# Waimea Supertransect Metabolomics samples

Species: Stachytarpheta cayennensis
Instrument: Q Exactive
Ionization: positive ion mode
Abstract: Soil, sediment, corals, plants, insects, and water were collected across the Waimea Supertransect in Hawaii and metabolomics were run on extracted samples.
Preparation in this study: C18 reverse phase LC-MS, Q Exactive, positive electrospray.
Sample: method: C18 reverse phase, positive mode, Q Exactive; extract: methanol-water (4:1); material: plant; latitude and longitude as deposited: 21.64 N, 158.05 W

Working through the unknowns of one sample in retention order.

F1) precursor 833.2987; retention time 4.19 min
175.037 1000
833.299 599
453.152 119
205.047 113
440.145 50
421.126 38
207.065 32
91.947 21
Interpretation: Ion C42H50NaO16+, likely [M+Na]+ of C42H50O16; structure open. Confidence 0.85.
Chance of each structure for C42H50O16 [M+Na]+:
  COc1cc(C(O)C(CO)Oc2c(OC)cc(C3OCC4C(c5cc(OC)c(OC(CO)C(O)c6ccc(O)c(OC)c6)c(OC)c5)OCC34)cc2OC)ccc1O: 22%
  COc1cc(C(O)C(CO)Oc2ccc(C(O)C(CO)Oc3c(OC)cc(C4OCC5C(c6cc(OC)c(O)c(OC)c6)OCC45)cc3OC)cc2OC)ccc1O: 6%
  COc1cc(C(O)C(CO)Oc2c(OC)cc(C(O)C(CO)Oc3c(OC)cc(C4Oc5c(OC)cc(C=CCO)cc5C4CO)cc3OC)cc2OC)ccc1O: 5%
  COc1cc(C(O)C(CO)Oc2c(OC)cc(C3OCC4C(c5cc(OC)c(OC(CO)C(O)c6cccc(O)c6OC)c(OC)c5)OCC34)cc2OC)ccc1O: 4%
  not listed: 63%
Fragment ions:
  m/z 175.037 C8H8NaO3+
  m/z 205.047 C9H10NaO4+
  m/z 453.152 C23H26NaO8+
  m/z 833.299 C42H50NaO16+ precursor

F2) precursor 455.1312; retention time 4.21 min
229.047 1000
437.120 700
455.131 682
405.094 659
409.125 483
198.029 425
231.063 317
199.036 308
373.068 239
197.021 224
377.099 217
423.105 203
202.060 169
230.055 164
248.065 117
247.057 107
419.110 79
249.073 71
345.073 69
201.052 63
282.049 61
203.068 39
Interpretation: Best ion formula, uncertain: C22H24NaO9+. Confidence 0.66.
Fragment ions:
  m/z 197.021 C10H6NaO3+
  m/z 198.029 C10H7NaO3+•
  m/z 199.036 C10H8NaO3+
  m/z 201.052 C10H10NaO3+
  m/z 202.060 C10H11NaO3+•
  m/z 229.047 C11H10NaO4+
  m/z 230.055 C11H11NaO4+•
  m/z 231.063 C11H12NaO4+
  m/z 249.073 C11H14NaO5+
  m/z 423.105 C21H20NaO8+
  m/z 437.120 C22H22NaO8+
  m/z 455.131 C22H24NaO9+ precursor

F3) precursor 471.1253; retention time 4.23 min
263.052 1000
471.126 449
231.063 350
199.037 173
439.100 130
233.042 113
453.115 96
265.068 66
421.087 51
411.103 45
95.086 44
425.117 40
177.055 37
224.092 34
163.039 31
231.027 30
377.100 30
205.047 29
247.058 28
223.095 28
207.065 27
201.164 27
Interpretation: Best ion formula, uncertain: C22H24NaO10+. Another ion of the same compound would help confirm this. Confidence 0.61.
Fragment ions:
  m/z 95.086 C7H11+
  m/z 199.037 C10H8NaO3+
  m/z 231.063 C11H12NaO4+
  m/z 233.042 C10H10NaO5+
  m/z 263.052 C11H12NaO6+
  m/z 265.068 C11H14NaO6+
  m/z 453.115 C22H22NaO9+
  m/z 471.126 C22H24NaO10+ precursor

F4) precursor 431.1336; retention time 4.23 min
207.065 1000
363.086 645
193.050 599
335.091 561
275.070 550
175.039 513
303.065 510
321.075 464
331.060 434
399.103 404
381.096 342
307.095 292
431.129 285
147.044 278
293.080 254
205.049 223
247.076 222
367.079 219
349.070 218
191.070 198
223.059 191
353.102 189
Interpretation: Best ion formula, uncertain: C22H23O9+.

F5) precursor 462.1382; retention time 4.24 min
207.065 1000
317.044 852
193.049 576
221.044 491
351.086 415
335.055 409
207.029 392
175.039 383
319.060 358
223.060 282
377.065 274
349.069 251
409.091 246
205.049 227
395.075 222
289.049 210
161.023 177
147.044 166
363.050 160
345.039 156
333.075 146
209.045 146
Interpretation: No confident formula. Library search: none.

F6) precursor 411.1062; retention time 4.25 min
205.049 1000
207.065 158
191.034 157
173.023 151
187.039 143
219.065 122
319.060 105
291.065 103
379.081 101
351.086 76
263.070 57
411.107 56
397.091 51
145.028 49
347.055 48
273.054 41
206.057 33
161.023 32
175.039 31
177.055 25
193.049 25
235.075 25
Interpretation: Best ion formula, uncertain: C22H19O8+. Confidence 0.52.
Fragment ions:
  m/z 145.028 C9H5O2+
  m/z 187.039 C11H7O3+
  m/z 191.034 C10H7O4+
  m/z 205.049 C11H9O4+
  m/z 207.065 C11H11O4+
  m/z 263.070 C17H11O3+
  m/z 411.107 C22H19O8+ precursor

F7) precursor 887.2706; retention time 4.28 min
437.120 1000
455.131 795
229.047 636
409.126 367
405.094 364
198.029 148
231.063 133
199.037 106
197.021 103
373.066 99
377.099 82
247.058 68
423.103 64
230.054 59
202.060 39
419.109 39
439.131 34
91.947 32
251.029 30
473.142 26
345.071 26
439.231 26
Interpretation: Best ion formula, uncertain: C44H48NaO18+. Confidence 0.70.
Fragment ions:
  m/z 197.021 C10H6NaO3+
  m/z 198.029 C10H7NaO3+•
  m/z 199.037 C10H8NaO3+
  m/z 229.047 C11H10NaO4+
  m/z 231.063 C11H12NaO4+
  m/z 247.058 C11H12NaO5+
  m/z 377.099 C20H18NaO6+
  m/z 409.126 C21H22NaO7+
  m/z 437.120 C22H22NaO8+
  m/z 455.131 C22H24NaO9+

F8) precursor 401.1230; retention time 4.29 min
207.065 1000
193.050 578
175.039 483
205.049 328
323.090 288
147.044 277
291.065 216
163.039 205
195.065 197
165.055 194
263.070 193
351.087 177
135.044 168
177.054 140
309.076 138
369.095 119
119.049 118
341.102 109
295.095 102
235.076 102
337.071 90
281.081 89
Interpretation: Ion C21H21O8+, likely [M+H]+ of C21H20O8; structure open. Confidence 0.73.
Fragment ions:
  m/z 119.049 C8H7O+
  m/z 135.044 C8H7O2+
  m/z 147.044 C9H7O2+
  m/z 163.039 C9H7O3+
  m/z 165.055 C9H9O3+
  m/z 175.039 C10H7O3+
  m/z 177.054 C10H9O3+
  m/z 193.050 C10H9O4+
  m/z 195.065 C10H11O4+
  m/z 205.049 C11H9O4+
  m/z 207.065 C11H11O4+
  m/z 235.076 C16H11O2+
  m/z 263.070 C17H11O3+
  m/z 281.081 C17H13O4+
  m/z 291.065 C18H11O4+
  m/z 309.076 C18H13O5+
  m/z 337.071 C19H13O6+
  m/z 341.102 C19H17O6+
  m/z 351.087 C20H15O6+

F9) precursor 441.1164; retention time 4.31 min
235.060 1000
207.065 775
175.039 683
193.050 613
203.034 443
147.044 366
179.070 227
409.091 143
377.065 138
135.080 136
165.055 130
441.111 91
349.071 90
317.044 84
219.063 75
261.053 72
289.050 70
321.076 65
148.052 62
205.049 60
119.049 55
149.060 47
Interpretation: Best ion formula, uncertain: C21H22NaO9+. Another ion of the same compound would help confirm this. Confidence 0.56.
Fragment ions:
  m/z 119.049 C8H7O+
  m/z 135.080 C9H11O+
  m/z 147.044 C9H7O2+
  m/z 149.060 C9H9O2+
  m/z 165.055 C9H9O3+
  m/z 175.039 C10H7O3+
  m/z 179.070 C10H11O3+
  m/z 193.050 C10H9O4+
  m/z 203.034 C11H7O4+
  m/z 205.049 C11H9O4+
  m/z 207.065 C11H11O4+
  m/z 219.063 C10H12NaO4+
  m/z 235.060 C12H11O5+
  m/z 261.053 C15H10NaO3+
  m/z 321.076 C19H13O5+
  m/z 349.071 C20H13O6+
  m/z 409.091 C20H18NaO8+

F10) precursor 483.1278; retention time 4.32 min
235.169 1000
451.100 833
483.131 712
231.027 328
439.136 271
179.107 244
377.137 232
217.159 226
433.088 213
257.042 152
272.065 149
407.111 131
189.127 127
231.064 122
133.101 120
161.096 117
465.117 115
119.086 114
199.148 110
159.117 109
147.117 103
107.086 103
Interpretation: Small ions: 161.096 C11H13O+, 159.117 C12H15+, 147.117 C11H15+, 119.086 C9H11+, 107.086 C8H11+. No confident formula. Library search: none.

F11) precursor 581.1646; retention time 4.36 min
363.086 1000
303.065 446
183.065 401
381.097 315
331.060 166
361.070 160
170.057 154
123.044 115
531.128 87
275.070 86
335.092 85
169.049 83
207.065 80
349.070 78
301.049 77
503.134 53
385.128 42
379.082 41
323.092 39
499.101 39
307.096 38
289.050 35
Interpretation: Ion C30H29O12+, likely [M+H]+ of C30H28O12; structure open. Confidence 0.88.
Fragment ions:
  m/z 123.044 C7H7O2+
  m/z 169.049 C8H9O4+
  m/z 170.057 C8H10O4+•
  m/z 183.065 C9H11O4+
  m/z 207.065 C11H11O4+
  m/z 275.070 C18H11O3+
  m/z 331.060 C20H11O5+
  m/z 335.092 C20H15O5+
  m/z 349.070 C20H13O6+
  m/z 361.070 C21H13O6+
  m/z 363.086 C21H15O6+
  m/z 379.082 C21H15O7+
  m/z 381.097 C21H17O7+
  m/z 503.134 C28H23O9+
  m/z 531.128 C29H23O10+

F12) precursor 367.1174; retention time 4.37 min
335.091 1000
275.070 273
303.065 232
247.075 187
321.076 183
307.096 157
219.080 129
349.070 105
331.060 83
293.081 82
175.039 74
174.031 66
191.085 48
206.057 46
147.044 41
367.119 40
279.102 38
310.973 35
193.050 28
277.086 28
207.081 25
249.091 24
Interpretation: Ion C21H19O6+, likely [M+H]+ of C21H18O6; structure open.

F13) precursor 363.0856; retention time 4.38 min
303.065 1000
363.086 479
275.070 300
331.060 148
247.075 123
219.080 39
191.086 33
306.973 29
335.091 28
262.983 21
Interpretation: Best ion formula, uncertain: C21H15O6+.

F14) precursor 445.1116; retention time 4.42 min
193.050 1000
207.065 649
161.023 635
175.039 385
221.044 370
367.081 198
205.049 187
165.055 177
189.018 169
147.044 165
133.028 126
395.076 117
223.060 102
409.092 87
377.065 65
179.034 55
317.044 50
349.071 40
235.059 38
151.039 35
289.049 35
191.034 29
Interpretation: Best ion formula, uncertain: C22H21O10+. Confidence 0.50.
Fragment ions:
  m/z 133.028 C8H5O2+
  m/z 147.044 C9H7O2+
  m/z 161.023 C9H5O3+
  m/z 165.055 C9H9O3+
  m/z 175.039 C10H7O3+
  m/z 179.034 C9H7O4+
  m/z 193.050 C10H9O4+
  m/z 205.049 C11H9O4+
  m/z 207.065 C11H11O4+
  m/z 221.044 C11H9O5+
  m/z 223.060 C11H11O5+
  m/z 349.071 C20H13O6+
  m/z 409.092 C22H17O8+

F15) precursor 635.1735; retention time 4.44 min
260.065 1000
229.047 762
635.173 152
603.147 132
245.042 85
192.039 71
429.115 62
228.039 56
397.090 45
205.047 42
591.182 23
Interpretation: Best ion formula, uncertain: C31H32NaO13+. Confidence 0.66.
Fragment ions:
  m/z 205.047 C9H10NaO4+
  m/z 229.047 C11H10NaO4+
  m/z 245.042 C11H10NaO5+
  m/z 260.065 C12H13NaO5+•
  m/z 397.090 C19H18NaO8+
  m/z 603.147 C30H28NaO12+
  m/z 635.173 C31H32NaO13+ precursor

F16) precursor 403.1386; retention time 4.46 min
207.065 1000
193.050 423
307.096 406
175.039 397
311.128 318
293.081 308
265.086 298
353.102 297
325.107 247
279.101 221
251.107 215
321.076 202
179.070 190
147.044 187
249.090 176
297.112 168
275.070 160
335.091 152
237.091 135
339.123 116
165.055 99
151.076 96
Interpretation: Ion C21H23O8+, likely [M+H]+ of C21H22O8; structure open. Confidence 0.87.
Fragment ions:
  m/z 147.044 C9H7O2+
  m/z 151.076 C9H11O2+
  m/z 165.055 C9H9O3+
  m/z 175.039 C10H7O3+
  m/z 179.070 C10H11O3+
  m/z 193.050 C10H9O4+
  m/z 207.065 C11H11O4+
  m/z 237.091 C16H13O2+
  m/z 251.107 C17H15O2+
  m/z 265.086 C17H13O3+
  m/z 275.070 C18H11O3+
  m/z 293.081 C18H13O4+
  m/z 307.096 C19H15O4+
  m/z 311.128 C19H19O4+
  m/z 321.076 C19H13O5+
  m/z 335.091 C20H15O5+
  m/z 339.123 C20H19O5+

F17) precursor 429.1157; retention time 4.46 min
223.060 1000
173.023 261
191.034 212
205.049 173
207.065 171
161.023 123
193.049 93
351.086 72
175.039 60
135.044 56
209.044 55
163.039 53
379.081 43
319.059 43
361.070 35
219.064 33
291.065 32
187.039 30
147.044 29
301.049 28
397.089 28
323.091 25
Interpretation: Reads as metal adduct ion. Confidence 0.65.

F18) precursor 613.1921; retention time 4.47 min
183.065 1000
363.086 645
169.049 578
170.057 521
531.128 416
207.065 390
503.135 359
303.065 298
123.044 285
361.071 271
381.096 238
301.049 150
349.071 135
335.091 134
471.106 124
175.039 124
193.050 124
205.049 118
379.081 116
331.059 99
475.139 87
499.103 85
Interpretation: Ion C31H33O13+, likely [M+H]+ of C31H32O13; structure open. Confidence 0.86.
Fragment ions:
  m/z 123.044 C7H7O2+
  m/z 169.049 C8H9O4+
  m/z 170.057 C8H10O4+•
  m/z 175.039 C10H7O3+
  m/z 183.065 C9H11O4+
  m/z 193.050 C10H9O4+
  m/z 205.049 C11H9O4+
  m/z 207.065 C11H11O4+
  m/z 349.071 C20H13O6+
  m/z 361.071 C21H13O6+
  m/z 379.081 C21H15O7+
  m/z 475.139 C27H23O8+
  m/z 499.103 C28H19O9+
  m/z 503.135 C28H23O9+

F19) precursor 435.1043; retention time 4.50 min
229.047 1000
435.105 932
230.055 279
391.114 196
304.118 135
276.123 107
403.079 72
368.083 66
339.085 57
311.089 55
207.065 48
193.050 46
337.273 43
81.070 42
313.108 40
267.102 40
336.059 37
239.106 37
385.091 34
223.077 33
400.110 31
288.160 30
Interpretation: Best ion formula, uncertain: C22H20NaO8+. A better scan would help confirm this. Confidence 0.73.
Fragment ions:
  m/z 81.070 C6H9+
  m/z 193.050 C10H9O4+
  m/z 229.047 C11H10NaO4+
  m/z 230.055 C11H11NaO4+•
  m/z 267.102 C17H15O3+
  m/z 311.089 C16H16NaO5+
  m/z 313.108 C18H17O5+
  m/z 339.085 C17H16NaO6+
  m/z 403.079 C21H16NaO7+
  m/z 435.105 C22H20NaO8+ precursor

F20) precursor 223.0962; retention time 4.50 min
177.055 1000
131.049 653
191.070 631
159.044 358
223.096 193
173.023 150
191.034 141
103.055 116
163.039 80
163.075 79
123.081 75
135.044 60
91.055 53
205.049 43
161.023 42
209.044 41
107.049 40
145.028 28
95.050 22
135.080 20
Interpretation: Ion C12H15O4+, likely [M+H]+ of C12H14O4; structure open. Confidence 0.90.
Chance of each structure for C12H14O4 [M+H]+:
  dimethyl 2-benzylpropanedioate, COC(=O)C(Cc1ccccc1)C(=O)OC: 6%
  dimethyl 3,3a,6,6a-tetrahydropentalene-1,4-dicarboxylate, COC(=O)C1=CCC2C(C(=O)OC)=CCC12: 4%
  not listed: 90%
Fragment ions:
  m/z 91.055 C7H7+
  m/z 103.055 C8H7+
  m/z 107.049 C7H7O+
  m/z 123.081 C8H11O+
  m/z 131.049 C9H7O+
  m/z 135.044 C8H7O2+
  m/z 159.044 C10H7O2+
  m/z 161.023 C9H5O3+
  m/z 163.039 C9H7O3+
  m/z 163.075 C10H11O2+
  m/z 177.055 C10H9O3+
  m/z 191.070 C11H11O3+
  m/z 223.096 C12H15O4+ precursor

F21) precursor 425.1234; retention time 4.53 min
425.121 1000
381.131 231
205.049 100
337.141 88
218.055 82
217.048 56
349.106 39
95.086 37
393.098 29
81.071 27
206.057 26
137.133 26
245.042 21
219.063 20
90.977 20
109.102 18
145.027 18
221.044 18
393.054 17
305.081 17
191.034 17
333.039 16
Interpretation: Precursor loses CH4O to 393.098. Small ions: 137.133 C10H17+, 109.102 C8H13+, 95.086 C7H11+, 81.071 C6H9+. No confident formula. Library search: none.

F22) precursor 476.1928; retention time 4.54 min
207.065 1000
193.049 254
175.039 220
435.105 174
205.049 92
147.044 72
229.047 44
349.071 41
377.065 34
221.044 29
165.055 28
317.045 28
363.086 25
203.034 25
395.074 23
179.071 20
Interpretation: No confident formula. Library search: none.
